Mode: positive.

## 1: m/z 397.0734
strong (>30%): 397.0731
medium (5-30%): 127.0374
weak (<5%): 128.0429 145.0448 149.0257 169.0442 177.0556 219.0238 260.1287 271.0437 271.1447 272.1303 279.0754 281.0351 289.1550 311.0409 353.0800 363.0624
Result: Tentative composition C15H18NaO11+. A better scan would help confirm this. Elutes at 1.2 min.

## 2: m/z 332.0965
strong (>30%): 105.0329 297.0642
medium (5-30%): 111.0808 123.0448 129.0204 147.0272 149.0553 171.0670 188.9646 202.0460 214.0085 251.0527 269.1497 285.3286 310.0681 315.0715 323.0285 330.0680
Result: Ion C13H18NO9+, likely [M+NH4]+ of C13H14O9; structure open. A better scan would help confirm this. Elutes at 1.2 min.
Chance of each structure for C13H14O9 [M+NH4]+: 2-benzoyloxy-3,4,5-trihydroxyhexanedioic acid, O=C(OC(C(=O)O)C(O)C(O)C(O)C(=O)O)c1ccccc1 (45%); O=C(OC(C(O)C(=O)O)C(O)C(O)C(=O)O)c1ccccc1 (in silico) (4%); something else (51%)
Peaks: 105.0329 C7H5O+; 111.0808 C7H11O+; 123.0448 C7H7O2+; 147.0272 C5H7O5+ (C8H11NO4 lost); 251.0527 C12H11O6+ (CH7NO3 lost); 315.0715 C13H15O9+ (NH3 lost)

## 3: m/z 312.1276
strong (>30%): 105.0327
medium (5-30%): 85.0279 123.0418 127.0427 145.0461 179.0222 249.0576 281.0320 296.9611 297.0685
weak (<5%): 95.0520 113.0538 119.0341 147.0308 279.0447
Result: Ion C11H22NO9+, likely [M+NH4]+ of C11H18O9; structure open. Likely class: Organooxygen compounds. A better scan would help confirm this. Elutes at 1.2 min.
Chance of each structure for C11H18O9 [M+NH4]+: CCOC1OC(COC(=O)CC(=O)O)C(O)C(O)C1O (in silico) (17%); something else (83%)
Peaks: 85.0279 C4H5O2+; 105.0327 C7H5O+; 119.0341 C4H7O4+ (C7H15NO5 lost); 249.0576 C9H13O8+ (C2H9NO lost)

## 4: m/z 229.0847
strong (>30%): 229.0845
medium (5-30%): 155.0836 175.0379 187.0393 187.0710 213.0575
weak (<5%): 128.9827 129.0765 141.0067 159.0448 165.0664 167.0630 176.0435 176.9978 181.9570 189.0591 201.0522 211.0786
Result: Tentative composition C14H13O3+. Elutes at 1.2 min.

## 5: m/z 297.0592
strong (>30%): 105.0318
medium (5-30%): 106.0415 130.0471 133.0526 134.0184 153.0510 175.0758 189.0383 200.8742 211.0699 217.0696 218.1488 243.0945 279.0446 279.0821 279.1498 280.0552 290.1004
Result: Ion C13H13O8+, likely [M+H]+ of C13H12O8; structure open. A better scan would help confirm this. Elutes at 1.2 min.
Chance of each structure for C13H12O8 [M+H]+: 2-(2-benzoyloxy-2-oxoethyl)-2-hydroxybutanedioic acid, O=C(O)CC(O)(CC(=O)OC(=O)c1ccccc1)C(=O)O (8%); 2-benzoyloxypropane-1,2,3-tricarboxylic acid, O=C(O)CC(CC(=O)O)(OC(=O)c1ccccc1)C(=O)O (5%); something else (87%)
Peaks: 105.0318 C7H5O+ (C6H8O7 lost); 175.0758 C11H11O2+ (C2H2O6 lost); 189.0383 C7H9O6+ (C6H4O2 lost)

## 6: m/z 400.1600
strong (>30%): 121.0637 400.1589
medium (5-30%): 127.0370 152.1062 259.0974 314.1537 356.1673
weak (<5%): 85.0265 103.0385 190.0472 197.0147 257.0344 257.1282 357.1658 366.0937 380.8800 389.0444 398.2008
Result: Ion C18H26NO9+, likely [M+H]+ of C18H25NO9; structure open. Likely class: Organooxygen compounds. A better scan would help confirm this. Elutes at 1.2 min.
Chance of each structure for C18H25NO9 [M+H]+: CNCCc1ccc(OC2OC(COC(=O)CC(=O)O)C(O)C(O)C2O)cc1 (in silico) (20%); something else (80%)
Peaks: 85.0265 C4H5O2+; 103.0385 C4H7O3+; 121.0637 C8H9O+; 127.0370 C6H7O3+; 152.1062 C9H14NO+; 190.0472 C10H8NO3+; 259.0974 C15H15O4+ (C3H11NO5 lost); 356.1673 C17H26NO7+ (CO2 lost); 400.1589 precursor

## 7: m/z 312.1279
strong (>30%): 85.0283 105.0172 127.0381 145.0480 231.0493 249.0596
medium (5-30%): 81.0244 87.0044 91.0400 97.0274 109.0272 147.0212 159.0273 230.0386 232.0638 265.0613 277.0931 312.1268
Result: Tentative composition C11H22NO9+. Elutes at 1.1 min.
Peaks: 85.0283 C4H5O2+; 91.0400 C3H7O3+; 97.0274 C5H5O2+; 105.0172 C3H5O4+; 109.0272 C6H5O2+; 127.0381 C6H7O3+ (C5H15NO6 lost); 145.0480 C6H9O4+ (C5H13NO5 lost); 159.0273 C6H7O5+ (C5H15NO4 lost); 231.0493 C9H11O7+ (C2H11NO2 lost); 232.0638 C5H14NO9+ (C6H8 lost); 249.0596 C9H13O8+ (C2H9NO lost); 312.1268 precursor

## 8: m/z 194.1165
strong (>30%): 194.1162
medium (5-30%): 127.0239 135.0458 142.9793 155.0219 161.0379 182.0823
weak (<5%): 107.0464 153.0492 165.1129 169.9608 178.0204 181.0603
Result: Ion formula C11H16NO2+; adduct and structure open. A better scan would help confirm this. Elutes at 1.1 min.

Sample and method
Organism: Citrus sinensis
Instrument: maXis 4G
Preparation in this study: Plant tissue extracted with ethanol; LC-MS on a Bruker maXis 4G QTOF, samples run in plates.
Sample: strain: Valencia; hlb disease rating: 5; material: Leaf; genotype: rootstock: Swingle
Study: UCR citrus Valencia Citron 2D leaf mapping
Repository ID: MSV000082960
